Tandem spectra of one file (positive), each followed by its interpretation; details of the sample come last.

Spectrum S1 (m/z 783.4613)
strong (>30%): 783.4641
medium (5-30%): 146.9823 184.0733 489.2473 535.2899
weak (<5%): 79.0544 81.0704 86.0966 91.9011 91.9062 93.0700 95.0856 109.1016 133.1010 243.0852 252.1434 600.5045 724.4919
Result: Low-mass fragments fit 133.1010 C10H13+, 109.1016 C8H13+, 95.0856 C7H11+, 93.0700 C7H9+, 86.0966 C5H12N+, 81.0704 C6H9+, 79.0544 C6H7+. It comes off at 6.7 min.

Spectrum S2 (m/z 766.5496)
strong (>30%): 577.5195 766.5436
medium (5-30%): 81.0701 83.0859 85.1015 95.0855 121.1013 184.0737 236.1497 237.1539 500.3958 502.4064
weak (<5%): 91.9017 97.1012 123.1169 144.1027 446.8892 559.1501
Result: Low-mass fragments fit 144.1027 C7H14NO2+, 123.1169 C9H15+, 121.1013 C9H13+, 97.1012 C7H13+, 95.0855 C7H11+, 85.1015 C6H13+, 83.0859 C6H11+, 81.0701 C6H9+. It comes off at 6.8 min.

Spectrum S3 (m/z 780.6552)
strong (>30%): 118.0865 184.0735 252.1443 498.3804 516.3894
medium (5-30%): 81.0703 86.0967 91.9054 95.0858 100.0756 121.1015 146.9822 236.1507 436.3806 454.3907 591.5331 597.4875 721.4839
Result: Low-mass fragments fit 121.1015 C9H13+, 118.0865 C5H12NO2+, 100.0756 C5H10NO+, 95.0858 C7H11+, 86.0967 C5H12N+, 81.0703 C6H9+. It comes off at 6.7 min.

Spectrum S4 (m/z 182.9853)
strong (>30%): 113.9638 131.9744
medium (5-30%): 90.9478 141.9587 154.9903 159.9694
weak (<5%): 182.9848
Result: Reads as inorganic or metal-containing ion. It comes off at 6.8 min.

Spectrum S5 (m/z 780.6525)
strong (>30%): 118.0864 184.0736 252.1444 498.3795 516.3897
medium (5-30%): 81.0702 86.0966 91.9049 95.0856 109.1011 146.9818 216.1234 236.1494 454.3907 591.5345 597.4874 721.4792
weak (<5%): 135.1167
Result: Low-mass fragments fit 118.0864 C5H12NO2+, 109.1011 C8H13+, 95.0856 C7H11+, 86.0966 C5H12N+, 81.0702 C6H9+. It comes off at 6.9 min.

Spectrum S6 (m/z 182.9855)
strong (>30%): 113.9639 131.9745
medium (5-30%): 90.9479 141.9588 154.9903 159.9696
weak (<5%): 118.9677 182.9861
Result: Reads as inorganic or metal-containing ion. It comes off at 6.6 min.

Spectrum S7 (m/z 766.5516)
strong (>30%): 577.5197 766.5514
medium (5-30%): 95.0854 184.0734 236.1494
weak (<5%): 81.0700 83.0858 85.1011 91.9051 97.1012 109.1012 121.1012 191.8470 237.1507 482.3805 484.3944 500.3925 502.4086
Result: Low-mass fragments fit 121.1012 C9H13+, 109.1012 C8H13+, 97.1012 C7H13+, 95.0854 C7H11+, 85.1011 C6H13+, 83.0858 C6H11+, 81.0700 C6H9+. It comes off at 6.7 min.

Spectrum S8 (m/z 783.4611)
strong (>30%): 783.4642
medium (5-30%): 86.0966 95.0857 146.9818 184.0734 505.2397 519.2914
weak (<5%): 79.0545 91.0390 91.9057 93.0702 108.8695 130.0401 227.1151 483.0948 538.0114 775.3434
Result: Low-mass fragments fit 130.0401 C7H4N3+, 95.0857 C7H11+, 93.0702 C7H9+, 91.0390 C3H7O3+, 86.0966 C5H12N+, 79.0545 C6H7+. It comes off at 6.9 min.

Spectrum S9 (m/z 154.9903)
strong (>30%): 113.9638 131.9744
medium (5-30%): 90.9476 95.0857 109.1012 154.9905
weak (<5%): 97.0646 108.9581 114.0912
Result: Probably not a sample metabolite as such: iron adduct ion, FeC4H7N2O+. It comes off at 6.8 min.

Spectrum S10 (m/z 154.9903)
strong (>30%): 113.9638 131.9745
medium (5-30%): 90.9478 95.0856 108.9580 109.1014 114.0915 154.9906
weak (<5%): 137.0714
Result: Probably not a sample metabolite as such: iron adduct ion, FeC4H7N2O+. It comes off at 6.7 min.

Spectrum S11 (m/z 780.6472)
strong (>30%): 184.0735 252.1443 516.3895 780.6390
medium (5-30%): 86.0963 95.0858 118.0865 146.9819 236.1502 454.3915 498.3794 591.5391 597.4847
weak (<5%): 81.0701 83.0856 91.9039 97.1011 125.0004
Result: Low-mass fragments fit 118.0865 C5H12NO2+, 97.1011 C7H13+, 95.0858 C7H11+, 86.0963 C5H12N+, 83.0856 C6H11+, 81.0701 C6H9+. It comes off at 6.7 min.

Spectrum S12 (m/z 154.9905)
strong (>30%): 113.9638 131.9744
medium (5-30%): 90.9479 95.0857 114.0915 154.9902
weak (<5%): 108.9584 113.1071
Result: Probably not a sample metabolite as such: iron adduct ion, FeC4H7N2O+. It comes off at 6.6 min.

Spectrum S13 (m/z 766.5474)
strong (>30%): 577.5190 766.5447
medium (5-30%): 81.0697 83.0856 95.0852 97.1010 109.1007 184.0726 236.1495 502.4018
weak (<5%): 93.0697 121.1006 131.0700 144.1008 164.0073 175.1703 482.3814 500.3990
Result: Low-mass fragments fit 109.1007 C8H13+, 97.1010 C7H13+, 95.0852 C7H11+, 83.0856 C6H11+, 81.0697 C6H9+. It comes off at 6.8 min.

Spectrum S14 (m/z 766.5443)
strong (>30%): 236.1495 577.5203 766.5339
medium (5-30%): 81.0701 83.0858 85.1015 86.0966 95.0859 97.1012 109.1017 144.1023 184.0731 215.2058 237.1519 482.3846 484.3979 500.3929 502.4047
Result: Low-mass fragments fit 144.1023 C7H14NO2+, 109.1017 C8H13+, 97.1012 C7H13+, 95.0859 C7H11+, 86.0966 C5H12N+, 85.1015 C6H13+, 83.0858 C6H11+, 81.0701 C6H9+. It comes off at 6.9 min.

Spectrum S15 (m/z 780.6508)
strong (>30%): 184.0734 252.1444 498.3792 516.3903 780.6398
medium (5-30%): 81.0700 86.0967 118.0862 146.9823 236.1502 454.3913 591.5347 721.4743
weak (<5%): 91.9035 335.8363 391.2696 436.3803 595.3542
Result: Low-mass fragments fit 118.0862 C5H12NO2+, 86.0967 C5H12N+, 81.0700 C6H9+. It comes off at 6.7 min.

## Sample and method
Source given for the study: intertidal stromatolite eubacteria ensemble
Acquired on: Q Exactive
Preparation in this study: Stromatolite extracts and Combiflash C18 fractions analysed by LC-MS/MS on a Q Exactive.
This injection: setting: intertidal pool; material: stromatolite; flag: 1
Title: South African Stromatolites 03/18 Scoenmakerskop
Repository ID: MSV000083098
